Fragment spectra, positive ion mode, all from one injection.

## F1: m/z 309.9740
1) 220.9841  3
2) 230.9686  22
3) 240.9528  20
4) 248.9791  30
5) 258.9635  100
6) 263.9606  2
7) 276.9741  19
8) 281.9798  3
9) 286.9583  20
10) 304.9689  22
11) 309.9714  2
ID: Likely inorganic or metal-containing ion. (p = 0.80). Retention 1.1 min.

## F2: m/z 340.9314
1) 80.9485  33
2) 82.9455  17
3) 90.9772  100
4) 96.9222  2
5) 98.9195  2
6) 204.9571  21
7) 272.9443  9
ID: Likely inorganic or metal-containing ion. (p = 0.80). Retention 1.1 min.

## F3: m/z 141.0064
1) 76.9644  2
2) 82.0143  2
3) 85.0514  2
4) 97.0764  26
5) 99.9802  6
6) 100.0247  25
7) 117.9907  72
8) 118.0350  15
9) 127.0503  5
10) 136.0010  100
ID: Probably not a sample metabolite as such: magnesium adduct ion, MgC4H6N2Cl+. (p = 0.65). Retention 1.2 min.

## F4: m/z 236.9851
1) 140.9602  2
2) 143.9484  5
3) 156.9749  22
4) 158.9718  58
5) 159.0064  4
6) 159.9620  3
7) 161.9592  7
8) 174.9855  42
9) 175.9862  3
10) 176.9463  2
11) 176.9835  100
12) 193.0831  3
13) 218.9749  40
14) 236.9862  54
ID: Likely inorganic or metal-containing ion. (p = 0.80). Retention 1.3 min.

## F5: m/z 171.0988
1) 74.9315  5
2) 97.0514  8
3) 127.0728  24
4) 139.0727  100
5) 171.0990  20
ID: Likely 2-N-(methoxymethyl)-1,3,5-triazine-2,4,6-triamine, COCNc1nc(N)nc(N)n1 (C5H10N6O, [M+H]+). (p = 0.71). Retention 1.4 min.
Ranked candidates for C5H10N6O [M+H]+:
- 2-N-(methoxymethyl)-1,3,5-triazine-2,4,6-triamine, COCNc1nc(N)nc(N)n1: 0.71
- not listed: 0.29

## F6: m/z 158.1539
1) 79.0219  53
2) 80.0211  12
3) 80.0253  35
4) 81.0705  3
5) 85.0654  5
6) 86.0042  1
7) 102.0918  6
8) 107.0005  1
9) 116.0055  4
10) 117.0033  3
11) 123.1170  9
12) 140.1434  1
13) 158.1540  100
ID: Likely formula C9H19NO ([M+H]+, ion C9H20NO+). Retention 1.5 min.

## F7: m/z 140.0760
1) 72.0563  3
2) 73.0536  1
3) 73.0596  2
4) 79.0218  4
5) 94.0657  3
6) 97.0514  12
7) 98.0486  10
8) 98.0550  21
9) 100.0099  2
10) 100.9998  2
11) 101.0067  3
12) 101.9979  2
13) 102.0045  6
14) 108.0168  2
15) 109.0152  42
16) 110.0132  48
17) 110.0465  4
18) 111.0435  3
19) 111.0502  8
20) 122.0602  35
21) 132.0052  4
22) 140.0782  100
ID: Formula: undetermined. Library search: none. Retention 1.5 min.

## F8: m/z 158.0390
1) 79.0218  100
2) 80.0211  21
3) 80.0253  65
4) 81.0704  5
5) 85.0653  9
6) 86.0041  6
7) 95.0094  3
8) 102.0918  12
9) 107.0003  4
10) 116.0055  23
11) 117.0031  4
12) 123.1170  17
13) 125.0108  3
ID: Ion formula probably C4H13O2S2+. The selected precursor is its M+1 isotope peak. Retention 1.5 min.

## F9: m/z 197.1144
1) 71.0498  6
2) 77.0090  2
3) 84.0812  1
4) 85.0514  1
5) 95.0194  1
6) 101.0036  3
7) 119.0017  1
8) 127.0729  26
9) 137.0118  16
10) 137.0464  1 C5H5N4O+ (C2H8N2 lost)
11) 139.0731  2
12) 151.9988  2
13) 153.0886  2
14) 155.0224  10
15) 160.0274  1
16) 165.0882  1
17) 170.0098  1
18) 173.9900  1
19) 179.0678  2
20) 179.1040  5 C7H11N6+ (H2O lost)
21) 181.9924  2
22) 197.1146  100 precursor
ID: Ion formula probably C7H13N6O+. The call may need more than this one scan. (p = 0.81). Retention 1.5 min.
Ranked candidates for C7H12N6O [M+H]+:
- CC(=O)CCNc1nc(N)nc(N)n1 (in silico): 0.14
- 2-N-(prop-2-enoxymethyl)-1,3,5-triazine-2,4,6-triamine, C=CCOCNc1nc(N)nc(N)n1: 0.10
- not listed: 0.76

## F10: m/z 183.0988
1) 85.0515  3
2) 97.0515  3
3) 127.0728  41
4) 139.0727  100
5) 151.0728  4
6) 165.0886  5 C6H9N6+ (H2O lost)
7) 183.0991  66 precursor
ID: Likely 3-[(4,6-diamino-1,3,5-triazin-2-yl)amino]propanal, Nc1nc(N)nc(NCCC=O)n1 (C6H10N6O, [M+H]+). (p = 0.77). Retention 1.6 min.
Ranked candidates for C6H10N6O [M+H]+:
- 3-[(4,6-diamino-1,3,5-triazin-2-yl)amino]propanal, Nc1nc(N)nc(NCCC=O)n1: 0.77
- not listed: 0.23

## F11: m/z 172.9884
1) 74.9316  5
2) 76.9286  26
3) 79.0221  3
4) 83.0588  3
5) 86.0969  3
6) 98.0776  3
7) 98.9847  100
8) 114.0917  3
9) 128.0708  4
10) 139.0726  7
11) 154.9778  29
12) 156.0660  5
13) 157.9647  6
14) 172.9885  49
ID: Likely inorganic or metal-containing ion. (p = 0.65). Retention 1.6 min.

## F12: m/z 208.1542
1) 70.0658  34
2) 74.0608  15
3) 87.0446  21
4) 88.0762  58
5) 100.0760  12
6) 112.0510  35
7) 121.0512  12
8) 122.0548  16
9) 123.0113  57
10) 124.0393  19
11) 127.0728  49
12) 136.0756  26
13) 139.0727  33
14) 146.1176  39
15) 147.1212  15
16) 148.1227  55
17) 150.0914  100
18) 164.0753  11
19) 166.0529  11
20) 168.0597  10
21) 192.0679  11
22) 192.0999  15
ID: Likely formula C9H21NO4 ([M+H]+, ion C9H22NO4+). Much of the strong signal is not assigned to this ion. Retention 1.7 min.

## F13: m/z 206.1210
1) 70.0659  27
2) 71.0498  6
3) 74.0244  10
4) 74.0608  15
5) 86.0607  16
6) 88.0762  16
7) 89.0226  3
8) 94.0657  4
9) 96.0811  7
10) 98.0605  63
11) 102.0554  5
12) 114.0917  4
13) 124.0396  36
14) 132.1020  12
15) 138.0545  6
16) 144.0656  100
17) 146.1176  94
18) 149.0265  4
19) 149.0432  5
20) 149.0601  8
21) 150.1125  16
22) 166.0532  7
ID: Small ions: 146.1176 C7H16NO2+, 132.1020 C6H14NO2+, 88.0762 C4H10NO+, 86.0607 C4H8NO+, 74.0608 C3H8NO+, 74.0244 C2H4NO2+, 71.0498 C4H7O+, 70.0659 C4H8N+. Often a marker: 70.0659 (proline immonium); isomers are possible. Formula: undetermined. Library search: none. Retention 1.8 min.

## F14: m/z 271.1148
1) 85.0513  3
2) 99.0445  3
3) 113.0236  2
4) 123.0665  2
5) 127.0728  43
6) 136.0507  5 C6H6N3O+
7) 139.0727  5
8) 161.0456  3
9) 165.0883  100
10) 177.0883  4
11) 179.0682  2
12) 192.0756  2
13) 193.0835  61 C7H9N6O+ (C2H6O3 lost)
14) 203.0676  15 C8H7N6O+ (CH8O3 lost)
15) 207.0988  4 C8H11N6O+ (CH2O2 + H2O lost)
16) 211.0939  6 C7H11N6O2+ (C2H4O2 lost)
17) 221.0781  11 C8H9N6O2+ (CH6O2 lost)
18) 225.1094  69 C8H13N6O2+ (CH2O2 lost)
19) 235.0937  8 C9H11N6O2+ (2 H2O lost)
20) 239.0887  5 C8H11N6O3+ (CH4O lost)
21) 253.1043  97 C9H13N6O3+ (H2O lost)
22) 271.1146  25 precursor
ID: Ion formula probably C9H15N6O4+. (p = 0.69). Retention 1.9 min.

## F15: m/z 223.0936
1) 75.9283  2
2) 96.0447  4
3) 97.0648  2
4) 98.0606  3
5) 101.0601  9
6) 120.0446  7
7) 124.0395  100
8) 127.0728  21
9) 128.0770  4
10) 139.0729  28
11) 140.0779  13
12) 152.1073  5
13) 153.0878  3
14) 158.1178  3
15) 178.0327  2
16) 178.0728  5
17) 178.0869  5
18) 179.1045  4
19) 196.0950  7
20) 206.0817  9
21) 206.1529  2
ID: Small ions: 101.0601 C5H9O2+. Formula: undetermined. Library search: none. Retention 1.9 min.

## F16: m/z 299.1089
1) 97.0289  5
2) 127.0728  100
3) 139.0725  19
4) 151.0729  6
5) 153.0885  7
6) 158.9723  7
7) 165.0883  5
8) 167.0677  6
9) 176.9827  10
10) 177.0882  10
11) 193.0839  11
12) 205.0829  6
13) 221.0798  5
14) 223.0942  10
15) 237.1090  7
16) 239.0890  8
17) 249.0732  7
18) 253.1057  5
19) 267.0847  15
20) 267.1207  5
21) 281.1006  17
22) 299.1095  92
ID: Small ions: 97.0289 C5H5O2+. Tentative formulas, best first: C12H20NaO7+ (score 0.32, explains 68%). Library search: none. Retention 2.0 min.

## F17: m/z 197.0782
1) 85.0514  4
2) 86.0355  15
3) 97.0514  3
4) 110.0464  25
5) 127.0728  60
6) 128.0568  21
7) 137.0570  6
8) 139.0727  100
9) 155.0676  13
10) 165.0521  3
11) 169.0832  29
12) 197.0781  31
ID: Likely formula C6H8N6O2 ([M+H]+, ion C6H9N6O2+). (p = 0.82). Retention 2.0 min.
Ranked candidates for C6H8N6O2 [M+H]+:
- CC(=O)Nc1nc(N)nc(NC=O)n1 (in silico): 0.20
- not listed: 0.80

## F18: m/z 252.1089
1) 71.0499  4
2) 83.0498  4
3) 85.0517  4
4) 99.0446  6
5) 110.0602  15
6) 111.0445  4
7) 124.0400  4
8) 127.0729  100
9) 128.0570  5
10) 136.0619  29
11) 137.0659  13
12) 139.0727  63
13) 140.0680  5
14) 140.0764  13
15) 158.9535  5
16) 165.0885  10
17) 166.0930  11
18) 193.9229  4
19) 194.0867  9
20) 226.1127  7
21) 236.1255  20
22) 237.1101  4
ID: Small ions: 136.0619 C5H6N5+, 110.0602 C6H8NO+, 99.0446 C5H7O2+. Often a marker: 136.0619 (protonated adenine); isomers are possible. Formula: undetermined. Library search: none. Retention 2.0 min.

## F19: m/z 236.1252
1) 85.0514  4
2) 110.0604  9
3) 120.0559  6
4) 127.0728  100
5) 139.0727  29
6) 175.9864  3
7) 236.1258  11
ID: Small ions: 110.0604 C6H8NO+. Formula: undetermined. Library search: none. Retention 2.0 min.

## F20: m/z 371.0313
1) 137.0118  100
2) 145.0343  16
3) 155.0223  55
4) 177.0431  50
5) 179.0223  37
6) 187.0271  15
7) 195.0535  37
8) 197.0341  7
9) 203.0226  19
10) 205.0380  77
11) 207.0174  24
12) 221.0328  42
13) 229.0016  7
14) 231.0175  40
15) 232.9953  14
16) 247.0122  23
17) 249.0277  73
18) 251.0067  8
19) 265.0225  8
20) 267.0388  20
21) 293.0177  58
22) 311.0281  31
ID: Tentative formulas, best first: C15H12N2NaO6S+ (score 0.16, explains 100%); C12H16KN2O7S+ (score 0.11, explains 93%). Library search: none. Retention 2.0 min.

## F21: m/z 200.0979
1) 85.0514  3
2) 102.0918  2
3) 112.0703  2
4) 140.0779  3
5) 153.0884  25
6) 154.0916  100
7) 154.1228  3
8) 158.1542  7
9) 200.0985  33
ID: Precursor loses CH2O2 to 154.0916. Formula: undetermined. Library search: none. Retention 2.1 min.

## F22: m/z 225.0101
1) 85.0513  3
2) 99.0447  5 C5H7O2+
3) 119.0013  2
4) 125.0431  3
5) 127.0728  51
6) 137.0118  52 C4H6KN2O+ (C3H4OS lost)
7) 139.0727  34
8) 146.9954  4 C5H4KN2O+ (C2H6OS lost)
9) 155.0223  32 C4H8KN2O2+ (C3H2S lost)
10) 165.0067  100 C5H6KN2O2+ (C2H4S lost)
11) 165.0887  4
12) 179.1041  3
13) 183.0172  21
14) 188.0228  4
15) 207.0983  4
16) 225.0103  6 precursor
ID: Ion formula probably C7H10KN2O2S+. The call may need more than this one scan. (p = 0.68). Retention 2.1 min.

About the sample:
Study organism: Streptomyces
Acquired on: Q Exactive
Study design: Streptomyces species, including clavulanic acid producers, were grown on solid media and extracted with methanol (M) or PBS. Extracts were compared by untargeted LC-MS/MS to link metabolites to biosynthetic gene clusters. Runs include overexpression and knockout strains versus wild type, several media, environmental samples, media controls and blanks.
Sample metadata: extract: methanol
Title: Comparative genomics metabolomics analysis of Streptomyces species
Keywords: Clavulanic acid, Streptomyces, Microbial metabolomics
